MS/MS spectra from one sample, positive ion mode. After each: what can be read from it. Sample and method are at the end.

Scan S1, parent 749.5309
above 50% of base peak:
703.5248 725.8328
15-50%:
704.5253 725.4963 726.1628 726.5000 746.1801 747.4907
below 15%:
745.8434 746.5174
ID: Precursor loses CH2O2 to 703.5248. No confident formula. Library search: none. Elutes at 11.0 min.

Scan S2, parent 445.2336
above 50% of base peak:
250.1433 [C14H20NO3+] 445.2334 [C24H33N2O6+ (precursor)]
15-50%:
137.0613 267.1737 [C19H23O+]
below 15%:
198.1218 233.0780 233.1132 [C9H17N2O5+] 251.1448 338.0911 423.1640
ID: Likely formula C24H32N2O6 ([M+H]+, ion C24H33N2O6+). A better scan would help confirm this. Elutes at 3.1 min.
Possible structures for C24H32N2O6 [M+H]+ (probability): JBIR-94, COc1cc(CCC(=O)NCCCCNC(=O)CCc2ccc(O)c(OC)c2)ccc1O: 0.31 | not listed: 0.69

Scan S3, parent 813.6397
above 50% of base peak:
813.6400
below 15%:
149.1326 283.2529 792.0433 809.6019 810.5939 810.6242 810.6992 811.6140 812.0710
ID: Fragments with one fitting formula: 149.1326 C11H17+. No confident formula. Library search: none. Elutes at 10.4 min.

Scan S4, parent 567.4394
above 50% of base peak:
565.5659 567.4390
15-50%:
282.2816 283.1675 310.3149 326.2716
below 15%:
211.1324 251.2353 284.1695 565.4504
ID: No confident formula. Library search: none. Elutes at 9.7 min.

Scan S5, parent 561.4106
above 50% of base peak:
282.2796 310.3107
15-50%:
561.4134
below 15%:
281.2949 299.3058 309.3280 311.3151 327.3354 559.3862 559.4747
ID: Formula candidates: C29H57N2O8+ 0.20. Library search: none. Elutes at 9.0 min.

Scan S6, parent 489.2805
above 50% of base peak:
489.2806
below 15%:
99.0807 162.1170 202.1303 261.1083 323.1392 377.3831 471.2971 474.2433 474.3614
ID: Best ion formula, uncertain: C26H42NaO7+. This ion alone may not settle the call. Elutes at 3.7 min.

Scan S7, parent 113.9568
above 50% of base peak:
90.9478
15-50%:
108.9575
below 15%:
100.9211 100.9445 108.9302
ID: Likely inorganic or metal-containing ion. A better scan would help confirm this. Elutes at 11.8 min.

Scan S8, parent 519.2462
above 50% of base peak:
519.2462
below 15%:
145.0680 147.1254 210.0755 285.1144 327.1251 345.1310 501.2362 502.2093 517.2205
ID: Precursor loses H2O to 501.2362. No confident formula. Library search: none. Elutes at 2.8 min.

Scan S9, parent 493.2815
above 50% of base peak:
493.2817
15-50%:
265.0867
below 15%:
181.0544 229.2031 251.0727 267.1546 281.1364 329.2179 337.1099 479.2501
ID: Ion formula C28H37N4O4+; adduct and structure open. A better scan would help confirm this. Elutes at 2.5 min.

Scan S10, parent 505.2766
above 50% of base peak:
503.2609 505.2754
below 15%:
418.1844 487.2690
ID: Ion formula C26H42NaO8+; adduct and structure open. This ion alone may not settle the call. Elutes at 3.5 min.

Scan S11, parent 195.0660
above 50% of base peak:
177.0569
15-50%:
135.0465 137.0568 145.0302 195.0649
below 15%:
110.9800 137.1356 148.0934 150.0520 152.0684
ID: Likely formula C10H10O4 ([M+H]+, ion C10H11O4+). Elutes at 2.6 min.

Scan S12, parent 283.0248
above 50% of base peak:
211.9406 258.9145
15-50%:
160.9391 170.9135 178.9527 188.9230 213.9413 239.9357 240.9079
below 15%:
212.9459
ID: Likely inorganic or metal-containing ion. Elutes at 11.2 min.

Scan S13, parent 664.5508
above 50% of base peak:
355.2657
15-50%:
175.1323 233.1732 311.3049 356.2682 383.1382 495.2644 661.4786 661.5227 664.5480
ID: Best ion formula, uncertain: C40H74NO6+. Elutes at 9.4 min.

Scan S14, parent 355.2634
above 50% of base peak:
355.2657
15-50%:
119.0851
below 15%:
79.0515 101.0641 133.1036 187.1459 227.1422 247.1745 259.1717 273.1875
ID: Fragments with one fitting formula: 119.0851 C9H11+. No confident formula. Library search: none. Elutes at 9.4 min.

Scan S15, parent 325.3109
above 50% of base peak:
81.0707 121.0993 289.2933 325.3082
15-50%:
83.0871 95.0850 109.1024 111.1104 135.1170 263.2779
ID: Best ion formula, uncertain: C21H41O2+. Elutes at 7.0 min.

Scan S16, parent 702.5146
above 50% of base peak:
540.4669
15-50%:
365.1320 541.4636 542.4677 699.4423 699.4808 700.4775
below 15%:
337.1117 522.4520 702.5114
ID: Best ion formula, uncertain: C38H72NO10+. Elutes at 7.9 min.

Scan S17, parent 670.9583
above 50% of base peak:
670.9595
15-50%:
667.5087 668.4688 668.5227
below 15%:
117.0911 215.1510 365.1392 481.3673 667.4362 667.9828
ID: Fragments with one fitting formula: 117.0911 C6H13O2+. No confident formula. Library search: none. Elutes at 7.8 min.

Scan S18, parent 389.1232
above 50% of base peak:
359.0763 [C18H15O8+ (loss of C2H6)] 389.1224 [C20H21O8+ (precursor)]
15-50%:
211.0241 [C9H7O6+] 374.1095
below 15%:
159.0811 [C11H11O+] 161.0948 233.0751 233.1109 315.0561 356.1487
ID: Likely formula C20H20O8 ([M+H]+, ion C20H21O8+). Class: Flavonoids. A better scan would help confirm this. Elutes at 4.1 min.

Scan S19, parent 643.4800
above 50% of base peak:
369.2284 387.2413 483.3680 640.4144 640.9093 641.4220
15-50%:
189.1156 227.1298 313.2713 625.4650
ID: Ion formula C36H67O9+; adduct and structure open. A better scan would help confirm this. Elutes at 8.2 min.

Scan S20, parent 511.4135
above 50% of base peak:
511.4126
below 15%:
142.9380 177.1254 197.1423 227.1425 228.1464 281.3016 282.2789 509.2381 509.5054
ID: Best ion formula, uncertain: C34H55O3+. Elutes at 9.7 min.

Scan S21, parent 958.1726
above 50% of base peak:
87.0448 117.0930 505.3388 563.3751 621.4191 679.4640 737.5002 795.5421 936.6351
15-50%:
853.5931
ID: Fragments with one fitting formula: 87.0448 C4H7O2+. No confident formula. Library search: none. Elutes at 9.8 min.

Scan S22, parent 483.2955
above 50% of base peak:
315.2314 [C21H31O2+] 369.2064 [C23H29O4+] 375.2532 [C23H35O4+] 411.2545 [C26H35O4+ (loss of H8O4)] 429.2643 [C26H37O5+ (loss of 3 H2O)] 445.2603 447.2725 [C26H39O6+ (loss of 2 H2O)] 481.2806
15-50%:
383.2558 [C25H35O3+] 387.2180 [C23H31O5+ (loss of C3H12O3)]
ID: Likely formula C26H42O8 ([M+H]+, ion C26H43O8+). A better scan would help confirm this. Elutes at 3.5 min.

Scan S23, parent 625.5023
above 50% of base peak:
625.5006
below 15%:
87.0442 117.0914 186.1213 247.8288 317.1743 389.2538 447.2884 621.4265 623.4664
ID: Fragments with one fitting formula: 117.0914 C6H13O2+, 87.0442 C4H7O2+. No confident formula. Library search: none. Elutes at 9.6 min.

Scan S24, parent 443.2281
above 50% of base peak:
443.2287 [C23H31N4O5+ (precursor)]
15-50%:
225.0903 [C15H13O2+]
below 15%:
114.1025 [C5H12N3+] 131.1294 [C5H15N4+] 220.7601 226.0968 [C13H12N3O+] 267.1010 [C17H15O3+] 285.1101 426.1998 [C23H28N3O5+ (loss of NH3)] 441.2097
ID: Likely formula C23H30N4O5 ([M+H]+, ion C23H31N4O5+). Elutes at 2.8 min.

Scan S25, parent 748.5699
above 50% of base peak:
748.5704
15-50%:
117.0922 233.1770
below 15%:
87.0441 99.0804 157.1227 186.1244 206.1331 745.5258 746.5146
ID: Best ion formula, uncertain: C42H79NNaO8+. This ion alone may not settle the call. Elutes at 9.3 min.

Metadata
Source: Homo sapiens
MS platform: maXis
Material: feces
Project: Danone fermentation study
Repository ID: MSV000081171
